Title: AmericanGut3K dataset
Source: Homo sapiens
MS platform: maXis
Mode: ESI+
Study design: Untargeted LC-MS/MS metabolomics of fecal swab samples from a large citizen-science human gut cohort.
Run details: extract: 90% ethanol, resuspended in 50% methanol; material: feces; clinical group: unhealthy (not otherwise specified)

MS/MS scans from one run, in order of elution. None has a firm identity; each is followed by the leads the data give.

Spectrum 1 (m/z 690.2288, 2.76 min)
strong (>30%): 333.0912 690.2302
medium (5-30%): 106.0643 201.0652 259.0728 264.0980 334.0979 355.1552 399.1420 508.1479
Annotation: Fragments with one fitting formula: 106.0643 C7H8N+. Candidate ion formulas, none certain: C35H36N3O12+ 0.18. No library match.

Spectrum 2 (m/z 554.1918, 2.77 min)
strong (>30%): 106.0640 [C7H8N+] 276.1340 [C14H18N3O3+] 324.1368 [C15H22N3O3S+] 466.2116 [C21H32N5O5S+ (loss of C2O4)]
medium (5-30%): 99.0907 [C5H11N2+] 248.1376 [C13H18N3O2+] 307.1103 [C15H19N2O3S+] 325.1401 438.2162 [C20H32N5O4S+ (loss of C3O5)] 554.1907 [precursor]
Annotation: Likely formula C23H31N5O9S ([M+H]+, ion C23H32N5O9S+).
Structure candidates for C23H31N5O9S [M+H]+, most likely first: CCN(CCNC(=O)NC(C(=O)NC(C(=O)O)C1NC(C(=O)O)C(C)(C)S1)c1ccccc1)C(=O)C(=O)O, p=28%; none of these, p=72%

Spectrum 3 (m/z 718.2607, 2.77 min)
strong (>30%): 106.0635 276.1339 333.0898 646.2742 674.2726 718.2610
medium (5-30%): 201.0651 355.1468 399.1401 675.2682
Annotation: Precursor loses CO2 to 674.2726. No confident formula. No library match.

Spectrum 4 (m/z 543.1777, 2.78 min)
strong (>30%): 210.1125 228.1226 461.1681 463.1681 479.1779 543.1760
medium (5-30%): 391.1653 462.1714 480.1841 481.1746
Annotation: No confident formula. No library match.

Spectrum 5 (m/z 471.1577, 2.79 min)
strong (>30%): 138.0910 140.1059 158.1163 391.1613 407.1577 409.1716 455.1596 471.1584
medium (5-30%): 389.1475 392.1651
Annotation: Candidate ion formulas, none certain: C24H27N2O6S+ 0.12. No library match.

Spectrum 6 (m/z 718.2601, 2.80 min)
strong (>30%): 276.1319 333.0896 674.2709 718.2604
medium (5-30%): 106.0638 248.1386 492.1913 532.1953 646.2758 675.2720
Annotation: Precursor loses CO2 to 674.2709. No confident formula. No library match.

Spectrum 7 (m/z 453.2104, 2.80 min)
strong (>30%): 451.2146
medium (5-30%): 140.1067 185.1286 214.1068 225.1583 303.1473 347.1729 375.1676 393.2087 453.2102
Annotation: Ion formula probably C24H31F2O6+. This scan alone may not settle the call. Much of the strong signal is not assigned to this ion.

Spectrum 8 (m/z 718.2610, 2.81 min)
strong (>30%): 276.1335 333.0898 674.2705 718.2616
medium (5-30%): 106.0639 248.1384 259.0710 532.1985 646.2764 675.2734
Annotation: Precursor loses CO2 to 674.2705. No confident formula. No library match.

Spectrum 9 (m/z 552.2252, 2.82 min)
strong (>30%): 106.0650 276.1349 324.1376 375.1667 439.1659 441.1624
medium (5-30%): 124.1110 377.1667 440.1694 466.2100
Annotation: Fragments with one fitting formula: 124.1110 C8H14N+, 106.0650 C7H8N+. No confident formula. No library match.

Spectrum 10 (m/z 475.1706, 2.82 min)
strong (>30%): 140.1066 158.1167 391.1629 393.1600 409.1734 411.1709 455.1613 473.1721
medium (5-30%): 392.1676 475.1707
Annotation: No confident formula. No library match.

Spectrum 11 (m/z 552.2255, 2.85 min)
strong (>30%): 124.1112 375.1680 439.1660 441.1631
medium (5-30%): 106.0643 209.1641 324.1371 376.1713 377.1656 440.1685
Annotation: Fragments with one fitting formula: 124.1112 C8H14N+, 106.0643 C7H8N+. No confident formula. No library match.

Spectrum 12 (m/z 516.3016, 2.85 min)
strong (>30%): 499.2750 [C22H43O12+ (loss of NH3)]
medium (5-30%): 87.0436 [C4H7O2+] 89.0586 [C4H9O2+] 99.0431 [C5H7O2+] 133.0846 177.1114 [C8H17O4+] 500.2781 516.3013 [precursor]
weak (<5%): 155.0686 501.2787
Annotation: Likely formula C22H42O12 ([M+NH4]+, ion C22H46NO12+).
Structure candidates for C22H42O12 [M+NH4]+, most likely first: OCCOCCOCCOCCOC1COC2C(OCCOCCOCCOCCO)COC12, p=46%; O=C(CCCCC(=O)OCCOCCOCCOCCO)OCCOCCOCCOCCO, p=7%; none of these, p=47%

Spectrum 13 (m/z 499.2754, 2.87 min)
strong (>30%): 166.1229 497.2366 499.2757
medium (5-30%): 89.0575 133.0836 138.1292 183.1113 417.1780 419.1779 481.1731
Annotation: Ion formula probably C22H43O12+. This scan alone may not settle the call. Much of the strong signal is not assigned to this ion.

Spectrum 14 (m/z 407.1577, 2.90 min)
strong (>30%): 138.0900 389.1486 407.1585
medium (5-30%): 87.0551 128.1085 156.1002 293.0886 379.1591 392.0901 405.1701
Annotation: Fragments with one fitting formula: 87.0551 C3H7N2O+. No confident formula. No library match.

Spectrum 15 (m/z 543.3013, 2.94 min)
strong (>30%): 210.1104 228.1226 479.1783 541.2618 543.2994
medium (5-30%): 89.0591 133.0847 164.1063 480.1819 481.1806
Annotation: Ion formula probably C24H47O13+. This scan alone may not settle the call.

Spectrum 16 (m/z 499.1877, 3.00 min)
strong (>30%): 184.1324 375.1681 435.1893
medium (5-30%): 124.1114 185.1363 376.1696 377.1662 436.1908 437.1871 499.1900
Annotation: Fragments with one fitting formula: 124.1114 C8H14N+. No confident formula. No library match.

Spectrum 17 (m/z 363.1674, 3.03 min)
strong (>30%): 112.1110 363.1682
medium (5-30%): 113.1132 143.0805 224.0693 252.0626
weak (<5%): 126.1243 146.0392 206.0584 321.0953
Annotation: Fragments with one fitting formula: 143.0805 C6H11N2O2+, 112.1110 C7H14N+. No confident formula. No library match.

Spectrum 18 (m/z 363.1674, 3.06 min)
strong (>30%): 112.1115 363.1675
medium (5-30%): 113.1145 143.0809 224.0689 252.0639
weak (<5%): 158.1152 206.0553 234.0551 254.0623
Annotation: Fragments with one fitting formula: 143.0809 C6H11N2O2+, 112.1115 C7H14N+. No confident formula. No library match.

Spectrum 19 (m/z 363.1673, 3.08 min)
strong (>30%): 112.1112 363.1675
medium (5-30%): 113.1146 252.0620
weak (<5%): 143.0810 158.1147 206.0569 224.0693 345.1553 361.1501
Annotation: Fragments with one fitting formula: 112.1112 C7H14N+. No confident formula. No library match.

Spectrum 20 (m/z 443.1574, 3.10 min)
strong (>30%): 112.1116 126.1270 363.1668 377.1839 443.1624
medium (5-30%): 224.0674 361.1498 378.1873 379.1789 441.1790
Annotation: Fragments with one fitting formula: 126.1270 C8H16N+, 112.1116 C7H14N+. No confident formula. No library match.

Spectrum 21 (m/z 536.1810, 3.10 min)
strong (>30%): 99.0908 [C5H11N2+] 106.0644 [C7H8N+] 160.0423 [C6H10NO2S+] 350.1172 [C16H20N3O4S+ (loss of C7H10N2O4)] 423.1702 [C19H27N4O5S+ (loss of C4H3NO3)] 474.1807 [C22H28N5O5S+ (loss of CH2O3)]
medium (5-30%): 174.0544 [C10H8NO2+] 248.1375 [C13H18N3O2+] 276.1322 [C14H18N3O3+] 320.1252
Annotation: Tentatively CCN(CCNC(=O)NC(C(=O)NC1C(=O)N2C1SC(C)(C)C2C(=O)O)c1ccccc1)C(=O)C(=O)O or a related isomer (C23H29N5O8S, [M+H]+).
Structure candidates for C23H29N5O8S [M+H]+, most likely first: CCN(CCNC(=O)NC(C(=O)NC1C(=O)N2C1SC(C)(C)C2C(=O)O)c1ccccc1)C(=O)C(=O)O, p=51%; CCN1CCN(C(=O)NC(C(=O)NC(C(=O)O)C2NC(C(=O)O)C(C)(C)S2)c2ccccc2)C(=O)C1=O, p=19%; none of these, p=30%

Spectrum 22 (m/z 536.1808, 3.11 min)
strong (>30%): 99.0906 [C5H11N2+] 106.0641 [C7H8N+] 350.1164 [C16H20N3O4S+ (loss of C7H10N2O4)] 423.1703 [C19H27N4O5S+ (loss of C4H3NO3)] 474.1802 [C22H28N5O5S+ (loss of CH2O3)]
medium (5-30%): 160.0419 [C6H10NO2S+] 248.1391 [C13H18N3O2+] 276.1340 [C14H18N3O3+] 320.1199 351.1174
Annotation: Likely formula C23H29N5O8S ([M+H]+, ion C23H30N5O8S+).
Structure candidates for C23H29N5O8S [M+H]+, most likely first: CCN(CCNC(=O)NC(C(=O)NC1C(=O)N2C1SC(C)(C)C2C(=O)O)c1ccccc1)C(=O)C(=O)O, p=55%; CCN1CCN(C(=O)NC(C(=O)NC(C(=O)O)C2NC(C(=O)O)C(C)(C)S2)c2ccccc2)C(=O)C1=O, p=19%; none of these, p=26%

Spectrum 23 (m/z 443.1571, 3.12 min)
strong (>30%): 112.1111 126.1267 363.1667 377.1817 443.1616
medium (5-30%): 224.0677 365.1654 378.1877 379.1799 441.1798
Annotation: Fragments with one fitting formula: 126.1267 C8H16N+, 112.1111 C7H14N+. No confident formula. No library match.

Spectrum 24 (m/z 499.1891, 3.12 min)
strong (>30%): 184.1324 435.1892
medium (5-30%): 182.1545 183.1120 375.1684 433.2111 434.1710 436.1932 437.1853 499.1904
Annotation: Candidate ion formulas, none certain: C26H31N2O6S+ 0.13. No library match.

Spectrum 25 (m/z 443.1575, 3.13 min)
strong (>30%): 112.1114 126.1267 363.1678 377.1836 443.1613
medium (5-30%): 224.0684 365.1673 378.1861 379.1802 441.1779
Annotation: Fragments with one fitting formula: 126.1267 C8H16N+, 112.1114 C7H14N+. No confident formula. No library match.

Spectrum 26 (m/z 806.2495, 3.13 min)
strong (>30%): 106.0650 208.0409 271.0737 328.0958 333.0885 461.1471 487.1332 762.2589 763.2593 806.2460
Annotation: Precursor loses CO2 to 762.2589. Fragments with one fitting formula: 106.0650 C7H8N+. No confident formula. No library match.

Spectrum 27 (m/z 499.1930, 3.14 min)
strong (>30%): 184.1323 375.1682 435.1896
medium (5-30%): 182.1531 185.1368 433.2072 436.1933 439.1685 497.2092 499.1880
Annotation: No confident formula. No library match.

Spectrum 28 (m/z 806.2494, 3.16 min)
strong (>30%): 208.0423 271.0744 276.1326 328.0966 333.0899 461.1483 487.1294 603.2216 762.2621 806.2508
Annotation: No confident formula. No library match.

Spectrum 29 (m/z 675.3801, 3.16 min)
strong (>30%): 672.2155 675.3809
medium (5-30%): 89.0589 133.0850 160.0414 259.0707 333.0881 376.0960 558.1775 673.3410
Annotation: Ion formula probably C30H59O16+. This scan alone may not settle the call.

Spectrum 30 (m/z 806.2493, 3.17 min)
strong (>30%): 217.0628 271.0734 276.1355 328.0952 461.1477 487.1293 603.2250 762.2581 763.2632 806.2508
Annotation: Precursor loses CO2 to 762.2581. No confident formula. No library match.

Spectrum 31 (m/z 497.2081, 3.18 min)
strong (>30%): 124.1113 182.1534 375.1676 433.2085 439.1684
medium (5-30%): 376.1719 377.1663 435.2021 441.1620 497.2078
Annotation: Fragments with one fitting formula: 124.1113 C8H14N+. No confident formula. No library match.

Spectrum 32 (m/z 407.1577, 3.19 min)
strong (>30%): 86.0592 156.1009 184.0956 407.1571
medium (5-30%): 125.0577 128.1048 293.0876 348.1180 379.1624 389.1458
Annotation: Precursor loses H2O to 389.1458, CO to 379.1624. Fragments with one fitting formula: 86.0592 C4H8NO+. No confident formula. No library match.

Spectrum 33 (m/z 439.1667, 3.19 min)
strong (>30%): 140.1060 [C8H14NO+] 439.1663 [precursor]
medium (5-30%): 124.1127 [C8H14N+] 126.0903 [C7H12NO+] 126.1272 [C8H16N+] 224.0676 [C8H15ClNO4+] 377.1455 [C16H26ClN2O6+ (loss of C2H6S)] 377.1836 [C17H30ClN2O5+ (loss of CH2OS)] 378.1501 403.1898 [C18H31N2O6S+ (loss of HCl)]
Annotation: Ion formula probably C18H32ClN2O6S+.

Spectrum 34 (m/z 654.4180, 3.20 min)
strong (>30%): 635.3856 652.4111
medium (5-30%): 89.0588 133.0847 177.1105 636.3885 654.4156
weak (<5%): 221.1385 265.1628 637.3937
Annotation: [M+NH4]+ of C28H58O15, probably HO-PEG14-OH, OCCOCCOCCOCCOCCOCCOCCOCCOCCOCCOCCOCCOCCOCCO. The selected precursor is its M+2 isotope peak.
